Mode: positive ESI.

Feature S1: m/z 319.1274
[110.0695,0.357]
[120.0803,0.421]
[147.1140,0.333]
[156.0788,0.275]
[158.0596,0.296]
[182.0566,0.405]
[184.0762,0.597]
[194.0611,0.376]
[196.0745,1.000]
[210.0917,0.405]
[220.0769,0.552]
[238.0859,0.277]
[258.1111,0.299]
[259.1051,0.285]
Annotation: Losses from the precursor: C2H4O2 to 259.1051. Fragments with one fitting formula: 120.0803 C8H10N+. Commonly read as 120.0803 (phenylalanine immonium), though other structures fit. Formula: undetermined. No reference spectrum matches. RT = 1.7 min

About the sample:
Species: Mus musculus
Instrument: impact
Study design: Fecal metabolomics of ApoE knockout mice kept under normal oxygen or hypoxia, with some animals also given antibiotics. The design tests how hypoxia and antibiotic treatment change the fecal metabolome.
Genotype: ApoE knockout
Material: feces
Data set: ApoE-Knockout Mice Hypoxia Antibiotics
